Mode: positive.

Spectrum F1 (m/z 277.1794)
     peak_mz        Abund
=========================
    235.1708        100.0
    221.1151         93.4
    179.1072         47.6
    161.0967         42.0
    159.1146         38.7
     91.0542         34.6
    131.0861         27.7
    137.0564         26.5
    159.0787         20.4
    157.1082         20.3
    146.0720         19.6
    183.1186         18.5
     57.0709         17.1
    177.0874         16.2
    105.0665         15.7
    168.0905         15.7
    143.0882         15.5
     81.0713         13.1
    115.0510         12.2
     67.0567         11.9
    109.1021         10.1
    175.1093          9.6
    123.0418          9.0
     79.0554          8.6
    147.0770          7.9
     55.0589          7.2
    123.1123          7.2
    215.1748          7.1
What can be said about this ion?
C17H25O3+; most likely C17H24O3 as [M+H]+. No structure assigned. A better scan would help confirm this. Eluted at 6.8 min.
Fragment ions: 57.0709 = C4H9+; 79.0554 = C6H7+ loss of C11H18O3; 81.0713 = C6H9+ loss of C11H16O3; 91.0542 = C7H7+ loss of C10H18O3; 109.1021 = C8H13+ loss of C9H12O3; 131.0861 = C10H11+ loss of C7H14O3; 161.0967 = C11H13O+ loss of C6H12O2; 179.1072 = C11H15O2+ loss of C6H10O; 183.1186 = C14H15+ loss of C3H10O3; 235.1708 = C15H23O2+ loss of C2H2O

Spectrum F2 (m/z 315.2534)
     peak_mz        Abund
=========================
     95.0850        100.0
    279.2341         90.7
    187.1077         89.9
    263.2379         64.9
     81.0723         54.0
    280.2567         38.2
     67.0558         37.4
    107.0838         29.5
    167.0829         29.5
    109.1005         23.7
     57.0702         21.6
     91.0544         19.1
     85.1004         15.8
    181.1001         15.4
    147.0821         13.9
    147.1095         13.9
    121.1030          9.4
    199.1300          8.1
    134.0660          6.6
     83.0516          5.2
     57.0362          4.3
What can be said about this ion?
C18H35O4+; most likely C18H34O4 as [M+H]+. No structure assigned. Eluted at 6.9 min.

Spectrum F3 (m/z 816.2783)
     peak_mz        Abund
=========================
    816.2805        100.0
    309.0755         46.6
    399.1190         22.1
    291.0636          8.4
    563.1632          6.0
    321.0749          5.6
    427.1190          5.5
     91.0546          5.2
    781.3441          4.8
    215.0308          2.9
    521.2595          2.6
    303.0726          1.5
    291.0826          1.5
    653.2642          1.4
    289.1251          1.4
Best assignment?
[M+NH4]+ of C50H38O10; best candidate, uncertain: O=C(Cc1ccccc1)Oc1c(OC(=O)Cc2ccccc2)c(-c2ccc(O)cc2)c(OC(=O)Cc2ccccc2)c(OC(=O)Cc2ccccc2)c1-c1ccc(O)cc1. Eluted at 6.8 min.
Possible structures for C50H38O10 [M+NH4]+ (probability): O=C(Cc1ccccc1)Oc1c(OC(=O)Cc2ccccc2)c(-c2ccc(O)cc2)c(OC(=O)Cc2ccccc2)c(OC(=O)Cc2ccccc2)c1-c1ccc(O)cc1 (51%); something else (49%)
Fragment ions: 91.0546 = C7H7+; 291.0636 = C18H11O4+; 309.0755 = C18H13O5+; 321.0749 = C19H13O5+; 427.1190 = C26H19O6+; 563.1632 = C41H23O3+; 816.2805 = C50H42NO10+ precursor

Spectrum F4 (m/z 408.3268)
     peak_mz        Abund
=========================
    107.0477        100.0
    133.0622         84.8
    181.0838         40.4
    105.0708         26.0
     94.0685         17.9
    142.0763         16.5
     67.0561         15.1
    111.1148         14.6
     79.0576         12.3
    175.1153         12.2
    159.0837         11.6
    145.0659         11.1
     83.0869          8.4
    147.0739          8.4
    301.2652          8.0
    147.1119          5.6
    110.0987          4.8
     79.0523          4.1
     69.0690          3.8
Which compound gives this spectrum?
By mass alone: 147.1119 C6H15N2O2+, 105.0708 C8H9+, 83.0869 C6H11+. Eluted at 6.9 min.

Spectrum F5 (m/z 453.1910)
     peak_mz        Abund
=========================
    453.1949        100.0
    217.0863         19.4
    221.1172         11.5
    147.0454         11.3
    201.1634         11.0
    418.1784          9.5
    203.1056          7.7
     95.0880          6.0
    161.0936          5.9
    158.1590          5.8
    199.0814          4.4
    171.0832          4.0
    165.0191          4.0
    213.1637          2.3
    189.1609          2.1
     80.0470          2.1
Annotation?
Tentative composition C26H29O7+. A better scan would help confirm this. Eluted at 7.0 min.
Fragment ions: 147.0454 = C9H7O2+; 165.0191 = C8H5O4+; 199.0814 = C6H15O7+; 201.1634 = C15H21+; 203.1056 = C13H15O2+; 213.1637 = C16H21+; 217.0863 = C13H13O3+; 221.1172 = C13H17O3+; 453.1949 = C26H29O7+ precursor

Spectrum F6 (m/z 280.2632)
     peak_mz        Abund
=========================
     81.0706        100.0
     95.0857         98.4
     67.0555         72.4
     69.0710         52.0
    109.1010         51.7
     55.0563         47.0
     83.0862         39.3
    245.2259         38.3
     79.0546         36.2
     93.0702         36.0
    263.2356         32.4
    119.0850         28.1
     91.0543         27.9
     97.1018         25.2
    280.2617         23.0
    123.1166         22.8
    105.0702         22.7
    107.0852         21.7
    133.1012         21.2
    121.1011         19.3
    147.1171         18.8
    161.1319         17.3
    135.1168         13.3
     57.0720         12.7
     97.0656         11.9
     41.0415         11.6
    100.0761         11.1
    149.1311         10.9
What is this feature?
Composition C18H34NO+; not identified further. Likely class: Fatty Acyls. Eluted at 6.8 min.
Fragment ions: 67.0555 = C5H7+; 69.0710 = C5H9+; 79.0546 = C6H7+; 81.0706 = C6H9+ loss of C12H25NO; 83.0862 = C6H11+ loss of C12H23NO; 91.0543 = C7H7+ loss of C11H27NO; 93.0702 = C7H9+ loss of C11H25NO; 95.0857 = C7H11+ loss of C11H23NO; 97.0656 = C6H9O+ loss of C12H25N; 97.1018 = C7H13+ loss of C11H21NO; 100.0761 = C5H10NO+ loss of C13H24; 105.0702 = C8H9+ loss of C10H25NO; 107.0852 = C8H11+ loss of C10H23NO; 109.1010 = C8H13+ loss of C10H21NO; 119.0850 = C9H11+ loss of C9H23NO; 121.1011 = C9H13+ loss of C9H21NO; 123.1166 = C9H15+ loss of C9H19NO; 133.1012 = C10H13+ loss of C8H21NO; 135.1168 = C10H15+ loss of C8H19NO; 147.1171 = C11H15+ loss of C7H19NO; 245.2259 = C18H29+ loss of H2O + NH3; 263.2356 = C18H31O+ loss of NH3; 280.2617 = C18H34NO+ precursor

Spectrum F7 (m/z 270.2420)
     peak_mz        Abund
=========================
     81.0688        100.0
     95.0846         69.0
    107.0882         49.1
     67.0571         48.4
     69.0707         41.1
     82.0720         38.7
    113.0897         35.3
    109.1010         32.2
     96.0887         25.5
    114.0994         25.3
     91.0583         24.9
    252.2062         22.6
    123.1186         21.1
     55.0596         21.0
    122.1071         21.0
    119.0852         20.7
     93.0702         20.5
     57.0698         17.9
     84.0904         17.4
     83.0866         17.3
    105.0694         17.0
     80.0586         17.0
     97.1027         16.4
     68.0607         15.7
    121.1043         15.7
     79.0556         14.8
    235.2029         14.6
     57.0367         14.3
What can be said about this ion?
Composition C16H32NO2+; not identified further. Some main peaks are unassigned, so the spectrum may be mixed. Eluted at 6.8 min.

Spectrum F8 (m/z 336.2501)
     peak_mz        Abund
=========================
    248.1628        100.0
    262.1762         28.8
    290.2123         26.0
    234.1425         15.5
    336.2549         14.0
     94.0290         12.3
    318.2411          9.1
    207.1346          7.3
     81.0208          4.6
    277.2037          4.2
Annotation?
Tentative composition C20H34NO3+. A better scan would help confirm this. Eluted at 6.9 min.
Fragment ions: 94.0290 = C5H4NO+; 248.1628 = C15H22NO2+ loss of C5H12O; 290.2123 = C18H28NO2+ loss of C2H6O; 318.2411 = C20H32NO2+ loss of H2O; 336.2549 = C20H34NO3+ precursor

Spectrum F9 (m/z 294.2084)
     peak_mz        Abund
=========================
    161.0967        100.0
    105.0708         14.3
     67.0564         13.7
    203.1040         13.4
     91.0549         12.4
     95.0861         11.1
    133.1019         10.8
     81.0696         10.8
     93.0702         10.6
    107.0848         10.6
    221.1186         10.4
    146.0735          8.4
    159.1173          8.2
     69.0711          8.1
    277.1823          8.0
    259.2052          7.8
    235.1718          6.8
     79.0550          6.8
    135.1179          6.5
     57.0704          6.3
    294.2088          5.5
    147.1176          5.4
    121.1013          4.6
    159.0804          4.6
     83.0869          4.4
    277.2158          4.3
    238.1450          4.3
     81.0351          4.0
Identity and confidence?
Composition C17H28NO3+; not identified further. A better scan would help confirm this. Eluted at 6.8 min.
Fragment ions: 57.0704 = C4H9+; 69.0711 = C5H9+; 79.0550 = C6H7+; 81.0696 = C6H9+; 83.0869 = C6H11+; 91.0549 = C7H7+; 93.0702 = C7H9+; 95.0861 = C7H11+ loss of C10H17NO3; 105.0708 = C8H9+ loss of C9H19NO3; 107.0848 = C8H11+ loss of C9H17NO3; 121.1013 = C9H13+ loss of C8H15NO3; 133.1019 = C10H13+ loss of C7H15NO3; 135.1179 = C10H15+ loss of C7H13NO3; 147.1176 = C11H15+ loss of C6H13NO3; 159.0804 = C11H11O+ loss of C6H17NO2; 159.1173 = C12H15+ loss of C5H13NO3; 161.0967 = C11H13O+ loss of C6H15NO2; 221.1186 = C13H17O3+ loss of C4H11N; 238.1450 = C13H20NO3+ loss of C4H8; 277.1823 = C17H25O3+ loss of NH3; 294.2088 = C17H28NO3+ precursor

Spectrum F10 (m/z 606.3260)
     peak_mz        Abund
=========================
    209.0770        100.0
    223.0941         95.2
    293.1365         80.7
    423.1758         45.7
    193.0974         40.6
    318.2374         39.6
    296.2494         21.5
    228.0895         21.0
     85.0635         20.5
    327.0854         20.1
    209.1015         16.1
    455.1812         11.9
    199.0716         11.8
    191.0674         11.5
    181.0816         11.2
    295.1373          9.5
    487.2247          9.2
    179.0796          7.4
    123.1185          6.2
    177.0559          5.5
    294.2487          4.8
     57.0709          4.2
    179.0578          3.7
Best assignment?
Composition C32H48NO10+; not identified further. A better scan would help confirm this. Some main peaks are unassigned, so the spectrum may be mixed. Eluted at 7.0 min.

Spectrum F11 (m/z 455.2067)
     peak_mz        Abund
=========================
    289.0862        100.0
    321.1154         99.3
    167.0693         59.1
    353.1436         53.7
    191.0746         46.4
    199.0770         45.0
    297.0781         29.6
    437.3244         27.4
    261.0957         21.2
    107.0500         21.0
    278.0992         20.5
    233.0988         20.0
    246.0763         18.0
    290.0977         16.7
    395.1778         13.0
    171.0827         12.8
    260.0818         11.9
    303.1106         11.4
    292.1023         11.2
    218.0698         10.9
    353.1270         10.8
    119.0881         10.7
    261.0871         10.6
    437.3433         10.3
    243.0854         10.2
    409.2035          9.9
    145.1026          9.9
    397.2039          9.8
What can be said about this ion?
Tentative composition C26H31O7+. A better scan would help confirm this. Some main peaks are unassigned, so the spectrum may be mixed. Eluted at 6.9 min.

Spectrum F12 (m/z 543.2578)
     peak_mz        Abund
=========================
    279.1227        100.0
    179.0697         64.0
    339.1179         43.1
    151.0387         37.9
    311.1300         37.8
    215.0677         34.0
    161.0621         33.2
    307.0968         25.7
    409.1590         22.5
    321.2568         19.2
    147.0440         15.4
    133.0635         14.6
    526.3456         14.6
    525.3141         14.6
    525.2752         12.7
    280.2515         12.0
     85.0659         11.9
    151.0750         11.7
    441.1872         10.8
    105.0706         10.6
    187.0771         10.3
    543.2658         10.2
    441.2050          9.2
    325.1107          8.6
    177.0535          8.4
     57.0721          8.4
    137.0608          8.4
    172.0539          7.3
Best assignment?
By mass alone: 105.0706 C8H9+, 85.0659 C5H9O+. Eluted at 6.9 min.

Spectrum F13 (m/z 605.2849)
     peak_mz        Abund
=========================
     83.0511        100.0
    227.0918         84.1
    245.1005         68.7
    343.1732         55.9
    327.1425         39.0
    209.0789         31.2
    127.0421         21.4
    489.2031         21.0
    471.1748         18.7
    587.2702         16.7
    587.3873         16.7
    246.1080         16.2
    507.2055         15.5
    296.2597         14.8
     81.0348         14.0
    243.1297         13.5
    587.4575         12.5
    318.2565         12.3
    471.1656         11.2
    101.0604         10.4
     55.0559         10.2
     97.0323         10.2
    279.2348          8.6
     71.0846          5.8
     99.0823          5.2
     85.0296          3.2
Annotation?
By mass alone: 81.0348 C5H5O+, 71.0846 C5H11+. Eluted at 6.9 min.

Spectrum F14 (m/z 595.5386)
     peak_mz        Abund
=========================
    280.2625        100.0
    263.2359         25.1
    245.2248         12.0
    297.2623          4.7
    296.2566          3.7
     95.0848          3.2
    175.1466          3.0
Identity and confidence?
Tentative composition C36H71N2O4+. Eluted at 6.8 min.
Fragment ions: 245.2248 = C18H29+; 263.2359 = C18H31O+; 280.2625 = C18H34NO+

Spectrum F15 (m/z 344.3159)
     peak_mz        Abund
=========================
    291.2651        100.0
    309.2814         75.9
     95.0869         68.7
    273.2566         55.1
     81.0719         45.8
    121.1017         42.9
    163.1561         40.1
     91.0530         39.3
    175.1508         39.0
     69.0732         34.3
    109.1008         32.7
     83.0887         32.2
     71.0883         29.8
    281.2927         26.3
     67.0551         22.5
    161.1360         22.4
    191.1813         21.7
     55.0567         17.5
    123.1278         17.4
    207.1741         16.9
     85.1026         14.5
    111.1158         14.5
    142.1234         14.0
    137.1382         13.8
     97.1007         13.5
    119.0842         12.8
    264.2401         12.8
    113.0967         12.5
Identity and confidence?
Composition C20H42NO3+; not identified further. A better scan would help confirm this. Eluted at 6.9 min.

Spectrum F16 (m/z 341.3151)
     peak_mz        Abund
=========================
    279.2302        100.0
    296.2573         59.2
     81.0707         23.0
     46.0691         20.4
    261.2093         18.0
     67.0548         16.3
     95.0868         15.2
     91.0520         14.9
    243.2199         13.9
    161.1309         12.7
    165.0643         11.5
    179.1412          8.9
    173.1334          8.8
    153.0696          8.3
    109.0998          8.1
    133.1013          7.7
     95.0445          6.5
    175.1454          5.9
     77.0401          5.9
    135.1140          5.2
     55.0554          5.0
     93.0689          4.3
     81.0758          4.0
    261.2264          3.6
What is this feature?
Formula candidates: C20H41N2O2+ 0.16. Mass differences fit C2H7N to 296.2573. By mass alone: 133.1013 C10H13+, 95.0868 C7H11+, 81.0707 C6H9+, 67.0548 C5H7+. Eluted at 6.8 min.

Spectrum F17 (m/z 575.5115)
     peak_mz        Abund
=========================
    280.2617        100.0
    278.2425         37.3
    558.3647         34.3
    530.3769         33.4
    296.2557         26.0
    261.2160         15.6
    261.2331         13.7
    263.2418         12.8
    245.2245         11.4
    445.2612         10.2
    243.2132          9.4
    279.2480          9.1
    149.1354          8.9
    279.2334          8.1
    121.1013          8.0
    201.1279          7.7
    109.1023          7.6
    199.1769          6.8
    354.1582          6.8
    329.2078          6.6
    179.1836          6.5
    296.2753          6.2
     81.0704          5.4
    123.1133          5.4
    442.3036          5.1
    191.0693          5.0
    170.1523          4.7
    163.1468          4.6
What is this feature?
By mass alone: 121.1013 C9H13+, 109.1023 C8H13+, 81.0704 C6H9+. Eluted at 6.9 min.

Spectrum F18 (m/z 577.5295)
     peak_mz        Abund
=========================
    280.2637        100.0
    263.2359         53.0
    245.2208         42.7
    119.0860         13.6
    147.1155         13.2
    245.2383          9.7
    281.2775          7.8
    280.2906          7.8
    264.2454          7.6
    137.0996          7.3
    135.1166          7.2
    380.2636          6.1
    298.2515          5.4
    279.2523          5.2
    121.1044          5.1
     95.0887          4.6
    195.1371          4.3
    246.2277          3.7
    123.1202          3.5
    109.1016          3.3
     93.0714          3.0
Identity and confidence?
Tentative composition C36H69N2O3+. Eluted at 6.9 min.
Fragment ions: 119.0860 = C9H11+; 135.1166 = C10H15+; 195.1371 = C12H19O2+; 245.2208 = C13H29N2O2+; 263.2359 = C18H31O+; 280.2637 = C18H34NO+; 298.2515 = C21H32N+

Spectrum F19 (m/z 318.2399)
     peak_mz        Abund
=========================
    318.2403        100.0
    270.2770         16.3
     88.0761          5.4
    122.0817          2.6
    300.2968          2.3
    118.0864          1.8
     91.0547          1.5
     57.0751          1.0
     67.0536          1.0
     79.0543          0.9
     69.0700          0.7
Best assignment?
Composition C18H33NNaO2+; not identified further. This ion alone may not settle the call. Eluted at 6.8 min.

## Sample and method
Acquired on: TripleTOF 5600
Method: positive mode, TripleTOF 5600
Run type: pooled QC
Title: Nitrogen deposition soil samples
Keywords: untargeted soil metabolomics
